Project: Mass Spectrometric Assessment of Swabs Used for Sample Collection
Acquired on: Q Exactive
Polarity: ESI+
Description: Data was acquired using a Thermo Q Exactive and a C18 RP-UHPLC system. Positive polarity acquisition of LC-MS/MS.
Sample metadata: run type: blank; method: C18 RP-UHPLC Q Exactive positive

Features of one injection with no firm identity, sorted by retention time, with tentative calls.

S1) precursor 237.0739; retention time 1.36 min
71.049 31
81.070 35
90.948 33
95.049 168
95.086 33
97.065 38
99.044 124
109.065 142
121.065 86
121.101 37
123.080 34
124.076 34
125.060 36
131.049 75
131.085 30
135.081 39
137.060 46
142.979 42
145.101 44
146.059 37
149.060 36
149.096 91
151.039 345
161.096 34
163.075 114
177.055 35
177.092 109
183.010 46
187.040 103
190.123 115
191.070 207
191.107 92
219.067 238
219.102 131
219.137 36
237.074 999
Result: Tentative composition C10H14NaO5+. Another ion of the same compound would help confirm this.
Peaks:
71.049 C4H7O+
81.070 C6H9+
95.049 C6H7O+
95.086 C7H11+
97.065 C6H9O+
99.044 C5H7O2+
109.065 C7H9O+
121.065 C8H9O+
125.060 C7H9O2+
131.049 C9H7O+
137.060 C8H9O2+
149.060 C9H9O2+ (CH5NaO3 lost)
151.039 C8H7O3+ (C2H7NaO2 lost)
163.075 C10H11O2+ (H3NaO3 lost)
177.055 C10H9O3+ (H5NaO2 lost)
237.074 precursor

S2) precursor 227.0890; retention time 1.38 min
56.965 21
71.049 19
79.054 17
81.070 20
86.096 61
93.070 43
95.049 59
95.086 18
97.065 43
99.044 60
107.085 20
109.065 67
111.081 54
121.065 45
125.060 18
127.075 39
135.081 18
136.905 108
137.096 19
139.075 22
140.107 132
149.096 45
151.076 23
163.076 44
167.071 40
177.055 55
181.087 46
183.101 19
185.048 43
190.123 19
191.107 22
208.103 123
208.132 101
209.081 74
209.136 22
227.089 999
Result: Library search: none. No confident formula. Low-mass fragments fit 127.075 C7H11O2+, 111.081 C7H11O+, 99.044 C5H7O2+, 97.065 C6H9O+, 95.086 C7H11+, 81.070 C6H9+, 71.049 C4H7O+.

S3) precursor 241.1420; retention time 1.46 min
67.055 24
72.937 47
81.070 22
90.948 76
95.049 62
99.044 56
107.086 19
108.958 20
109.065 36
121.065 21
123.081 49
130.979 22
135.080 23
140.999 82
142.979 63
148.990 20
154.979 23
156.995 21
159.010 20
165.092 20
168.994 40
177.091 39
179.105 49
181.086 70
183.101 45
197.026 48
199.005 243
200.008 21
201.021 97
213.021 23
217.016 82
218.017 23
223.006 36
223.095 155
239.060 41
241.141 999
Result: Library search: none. No confident formula. Low-mass fragments fit 165.092 C10H13O2+, 121.065 C8H9O+, 107.086 C8H11+, 99.044 C5H7O2+, 95.049 C6H7O+, 81.070 C6H9+, 67.055 C5H7+.

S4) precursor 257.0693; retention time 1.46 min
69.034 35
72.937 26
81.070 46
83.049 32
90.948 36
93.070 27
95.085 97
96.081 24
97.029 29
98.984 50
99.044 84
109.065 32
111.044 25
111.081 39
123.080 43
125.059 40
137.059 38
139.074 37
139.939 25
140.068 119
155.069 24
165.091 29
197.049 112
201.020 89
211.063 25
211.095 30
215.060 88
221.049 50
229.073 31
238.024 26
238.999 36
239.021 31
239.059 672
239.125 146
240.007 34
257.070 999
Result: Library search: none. Candidate ion formulas, none certain: C8H19O5P2+ 0.17. Precursor loses H2O to 239.059, C2H2O to 215.060, C2H4O2 to 197.049. Low-mass fragments fit 111.081 C7H11O+, 99.044 C5H7O2+, 95.085 C7H11+, 81.070 C6H9+, 69.034 C4H5O+.

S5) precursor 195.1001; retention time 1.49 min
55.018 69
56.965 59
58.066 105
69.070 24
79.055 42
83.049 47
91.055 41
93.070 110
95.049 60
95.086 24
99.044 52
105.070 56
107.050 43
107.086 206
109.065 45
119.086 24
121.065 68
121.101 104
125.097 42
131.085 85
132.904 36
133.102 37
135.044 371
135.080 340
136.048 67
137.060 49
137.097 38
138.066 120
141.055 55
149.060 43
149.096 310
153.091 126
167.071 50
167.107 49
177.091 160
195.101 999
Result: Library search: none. No confident formula. Precursor loses CH2O2 + H2O to 131.085. Low-mass fragments fit 153.091 C9H13O2+, 149.096 C10H13O+, 138.066 C6H8N3O+, 137.060 C8H9O2+, 131.085 C10H11+, 121.065 C8H9O+, 119.086 C9H11+, 109.065 C7H9O+, 107.086 C8H11+, 107.050 C7H7O+, 105.070 C8H9+, 99.044 C5H7O2+, 95.086 C7H11+, 95.049 C6H7O+, 93.070 C7H9+, 91.055 C7H7+, 83.049 C5H7O+, 79.055 C6H7+, 69.070 C5H9+, 58.066 C3H8N+, 55.018 C3H3O+.

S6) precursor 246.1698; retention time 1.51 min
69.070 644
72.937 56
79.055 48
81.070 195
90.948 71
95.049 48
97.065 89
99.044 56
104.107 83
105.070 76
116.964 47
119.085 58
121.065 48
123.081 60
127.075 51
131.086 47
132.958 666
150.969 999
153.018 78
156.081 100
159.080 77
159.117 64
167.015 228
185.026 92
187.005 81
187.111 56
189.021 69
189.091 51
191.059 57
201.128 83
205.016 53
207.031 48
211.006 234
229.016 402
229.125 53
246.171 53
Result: Tentative composition C12H24NO4+. Some main peaks are unassigned, so the spectrum may be mixed.

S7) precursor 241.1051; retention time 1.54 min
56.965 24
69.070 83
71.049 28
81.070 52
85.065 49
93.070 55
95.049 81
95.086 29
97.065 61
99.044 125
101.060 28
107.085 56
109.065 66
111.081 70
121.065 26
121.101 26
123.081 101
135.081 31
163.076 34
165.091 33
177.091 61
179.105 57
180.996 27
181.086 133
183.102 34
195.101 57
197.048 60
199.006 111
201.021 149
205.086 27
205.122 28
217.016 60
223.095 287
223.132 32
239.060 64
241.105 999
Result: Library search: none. No confident formula. Precursor loses H2O to 223.095, CH2O2 to 195.101. Low-mass fragments fit 111.081 C7H11O+, 109.065 C7H9O+, 107.085 C8H11+, 101.060 C5H9O2+, 99.044 C5H7O2+, 97.065 C6H9O+, 95.086 C7H11+, 95.049 C6H7O+, 85.065 C5H9O+, 81.070 C6H9+, 71.049 C4H7O+, 69.070 C5H9+.

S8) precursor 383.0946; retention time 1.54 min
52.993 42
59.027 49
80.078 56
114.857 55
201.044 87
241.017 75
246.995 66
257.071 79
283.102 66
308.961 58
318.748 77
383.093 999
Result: Tentative composition C15H20NaO10+. This scan alone may not settle the call.

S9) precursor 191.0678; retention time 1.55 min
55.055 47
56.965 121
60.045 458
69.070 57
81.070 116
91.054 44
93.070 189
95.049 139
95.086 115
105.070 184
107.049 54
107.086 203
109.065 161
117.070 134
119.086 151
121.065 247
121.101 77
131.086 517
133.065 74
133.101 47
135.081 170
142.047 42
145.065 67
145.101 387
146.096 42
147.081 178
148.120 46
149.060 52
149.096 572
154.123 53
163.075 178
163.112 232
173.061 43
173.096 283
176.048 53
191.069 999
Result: Tentative composition C9H12NaO3+. Another ion of the same compound would help confirm this.

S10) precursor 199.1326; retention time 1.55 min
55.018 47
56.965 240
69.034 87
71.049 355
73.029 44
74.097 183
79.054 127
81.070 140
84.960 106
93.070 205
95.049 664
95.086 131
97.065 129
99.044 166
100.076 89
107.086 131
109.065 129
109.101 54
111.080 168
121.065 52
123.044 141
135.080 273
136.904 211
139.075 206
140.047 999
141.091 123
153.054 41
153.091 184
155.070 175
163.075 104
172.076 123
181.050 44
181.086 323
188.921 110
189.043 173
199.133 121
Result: C11H19O3+; most likely C11H18O3 as [M+H]+. No structure assigned.
Peaks:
55.018 C3H3O+
69.034 C4H5O+
71.049 C4H7O+
73.029 C3H5O2+
79.054 C6H7+
81.070 C6H9+
93.070 C7H9+
95.049 C6H7O+
95.086 C7H11+
97.065 C6H9O+
99.044 C5H7O2+
107.086 C8H11+ (C3H8O3 lost)
109.065 C7H9O+ (C4H10O2 lost)
109.101 C8H13+ (C3H6O3 lost)
111.080 C7H11O+ (C4H8O2 lost)
121.065 C8H9O+ (C3H10O2 lost)
139.075 C8H11O2+ (C3H8O lost)
141.091 C8H13O2+ (C3H6O lost)
153.091 C9H13O2+ (C2H6O lost)
155.070 C8H11O3+ (C3H8 lost)
199.133 precursor

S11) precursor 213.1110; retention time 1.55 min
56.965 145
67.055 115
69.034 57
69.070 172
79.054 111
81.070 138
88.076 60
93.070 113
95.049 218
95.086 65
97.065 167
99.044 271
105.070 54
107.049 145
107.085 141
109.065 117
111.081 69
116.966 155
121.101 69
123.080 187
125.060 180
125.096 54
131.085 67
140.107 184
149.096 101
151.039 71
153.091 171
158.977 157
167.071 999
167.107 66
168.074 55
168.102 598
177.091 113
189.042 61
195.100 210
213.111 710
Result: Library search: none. No confident formula. Precursor loses H2O to 195.100, C2H6O to 167.071, C2H4O2 to 153.091, C5H8O4 to 81.070. Low-mass fragments fit 167.107 C10H15O2+, 149.096 C10H13O+, 140.107 C8H14NO+, 125.060 C7H9O2+, 111.081 C7H11O+, 109.065 C7H9O+, 107.085 C8H11+, 107.049 C7H7O+, 105.070 C8H9+, 99.044 C5H7O2+, 97.065 C6H9O+, 95.086 C7H11+, 95.049 C6H7O+, 93.070 C7H9+, 88.076 C4H10NO+, 81.070 C6H9+, 79.054 C6H7+, 69.070 C5H9+, 69.034 C4H5O+, 67.055 C5H7+.

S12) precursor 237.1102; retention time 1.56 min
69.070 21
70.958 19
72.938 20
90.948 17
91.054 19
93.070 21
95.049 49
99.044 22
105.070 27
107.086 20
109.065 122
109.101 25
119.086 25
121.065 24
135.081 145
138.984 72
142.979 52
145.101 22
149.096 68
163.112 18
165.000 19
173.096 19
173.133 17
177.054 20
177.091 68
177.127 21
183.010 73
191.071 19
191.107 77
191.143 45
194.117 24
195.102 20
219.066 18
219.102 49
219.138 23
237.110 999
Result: Tentative composition C11H18NaO4+. The call may need more than this one scan.
Peaks:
69.070 C5H9+
91.054 C7H7+
93.070 C7H9+
95.049 C6H7O+
99.044 C5H7O2+
105.070 C8H9+
107.086 C8H11+
109.065 C7H9O+
109.101 C8H13+
119.086 C9H11+
121.065 C8H9O+
145.101 C11H13+ (H5NaO4 lost)
149.096 C10H13O+ (CH5NaO3 lost)
163.112 C11H15O+ (H3NaO3 lost)
177.091 C11H13O2+ (H5NaO2 lost)
195.102 C11H15O3+ (H3NaO lost)
237.110 precursor

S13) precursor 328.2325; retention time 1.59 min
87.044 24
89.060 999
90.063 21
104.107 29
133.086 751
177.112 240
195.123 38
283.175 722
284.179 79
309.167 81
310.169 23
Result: [M+NH4]+ of C14H30O7; best candidate, uncertain: CCOCCOCCOCCOCCOCCOCCO.
Possible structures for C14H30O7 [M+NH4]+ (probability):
62% CCOCCOCCOCCOCCOCCOCCO
38% something else
Peaks:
89.060 C4H9O2+
133.086 C6H13O3+
177.112 C8H17O4+
283.175 C12H27O7+ (C2H7N lost)

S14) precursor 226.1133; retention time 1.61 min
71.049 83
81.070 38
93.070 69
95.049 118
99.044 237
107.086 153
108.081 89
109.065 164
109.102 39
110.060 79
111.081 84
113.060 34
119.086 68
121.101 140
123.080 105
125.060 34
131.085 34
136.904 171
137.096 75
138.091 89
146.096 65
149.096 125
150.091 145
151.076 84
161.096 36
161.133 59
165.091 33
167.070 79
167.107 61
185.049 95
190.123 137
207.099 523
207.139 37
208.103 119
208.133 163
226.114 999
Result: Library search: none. No confident formula. Low-mass fragments fit 161.133 C12H17+, 149.096 C10H13O+.

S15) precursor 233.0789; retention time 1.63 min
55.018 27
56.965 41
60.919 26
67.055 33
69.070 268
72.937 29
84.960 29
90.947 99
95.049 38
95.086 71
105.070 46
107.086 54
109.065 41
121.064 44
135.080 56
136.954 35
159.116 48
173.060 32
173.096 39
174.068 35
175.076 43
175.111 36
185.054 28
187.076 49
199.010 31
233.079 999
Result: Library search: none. No confident formula. Low-mass fragments fit 109.065 C7H9O+, 107.086 C8H11+, 105.070 C8H9+, 95.086 C7H11+, 95.049 C6H7O+, 69.070 C5H9+, 67.055 C5H7+, 55.018 C3H3O+.

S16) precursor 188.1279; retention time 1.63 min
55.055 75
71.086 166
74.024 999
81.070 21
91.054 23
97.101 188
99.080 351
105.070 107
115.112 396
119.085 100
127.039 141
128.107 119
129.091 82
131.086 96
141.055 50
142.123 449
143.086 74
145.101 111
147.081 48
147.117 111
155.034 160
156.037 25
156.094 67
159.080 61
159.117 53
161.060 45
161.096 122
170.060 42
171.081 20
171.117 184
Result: [M+H]+ of C9H17NO3; best candidate, uncertain: 2-amino-4-oxononanoic acid, CCCCCC(=O)CC(N)C(=O)O.
Possible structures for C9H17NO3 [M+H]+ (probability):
67% 2-amino-4-oxononanoic acid, CCCCCC(=O)CC(N)C(=O)O
33% something else
Peaks:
55.055 C4H7+
71.086 C5H11+
74.024 C2H4NO2+
97.101 C7H13+ (C2H5NO3 lost)
99.080 C6H11O+ (C3H7NO2 lost)
105.070 C8H9+ (CH9NO3 lost)
115.112 C7H15O+ (C2H3NO2 lost)
128.107 C7H14NO+ (C2H4O2 lost)
129.091 C7H13O2+ (C2H5NO lost)
142.123 C8H16NO+ (CH2O2 lost)
